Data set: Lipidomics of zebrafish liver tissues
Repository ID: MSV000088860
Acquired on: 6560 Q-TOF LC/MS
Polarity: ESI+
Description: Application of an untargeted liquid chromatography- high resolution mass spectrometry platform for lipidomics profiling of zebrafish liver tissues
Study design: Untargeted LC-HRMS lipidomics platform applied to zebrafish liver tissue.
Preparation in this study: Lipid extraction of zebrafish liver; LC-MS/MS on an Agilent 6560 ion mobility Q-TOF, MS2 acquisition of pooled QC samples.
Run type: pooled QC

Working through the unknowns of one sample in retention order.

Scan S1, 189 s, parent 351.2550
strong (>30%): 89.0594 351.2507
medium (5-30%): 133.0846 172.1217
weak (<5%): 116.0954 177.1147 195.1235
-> Likely formula C19H36O4 ([M+Na]+, ion C19H36NaO4+).

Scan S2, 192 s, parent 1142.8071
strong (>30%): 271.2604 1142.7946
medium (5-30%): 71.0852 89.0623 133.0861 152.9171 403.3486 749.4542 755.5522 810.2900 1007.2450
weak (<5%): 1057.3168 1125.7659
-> Mass differences fit NH3 to 1125.7659. By mass alone: 133.0861 C6H13O3+, 71.0852 C5H11+.

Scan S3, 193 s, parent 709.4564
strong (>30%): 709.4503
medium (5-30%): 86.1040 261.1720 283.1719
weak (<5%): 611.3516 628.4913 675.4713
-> Best ion formula, uncertain: C34H70KO12+. This ion alone may not settle the call.

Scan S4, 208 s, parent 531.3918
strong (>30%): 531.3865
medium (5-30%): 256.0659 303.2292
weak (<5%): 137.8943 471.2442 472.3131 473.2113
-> Ion formula C27H56NaO8+; adduct and structure open. This ion alone may not settle the call.

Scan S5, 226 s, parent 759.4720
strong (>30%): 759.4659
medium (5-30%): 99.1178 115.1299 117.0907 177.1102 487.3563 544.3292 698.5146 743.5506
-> Best ion formula, uncertain: C38H72KO12+. This ion alone may not settle the call.

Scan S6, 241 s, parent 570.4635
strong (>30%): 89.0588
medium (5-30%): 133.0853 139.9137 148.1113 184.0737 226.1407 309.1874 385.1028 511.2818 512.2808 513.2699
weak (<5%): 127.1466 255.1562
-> By mass alone: 148.1113 C10H14N+, 89.0588 C4H9O2+.

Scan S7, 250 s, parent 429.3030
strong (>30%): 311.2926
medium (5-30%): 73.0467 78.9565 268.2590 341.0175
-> Best ion formula, uncertain: C27H41O4+.

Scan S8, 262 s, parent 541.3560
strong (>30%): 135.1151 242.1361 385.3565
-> Best ion formula, uncertain: C28H54KO7+. This ion alone may not settle the call.
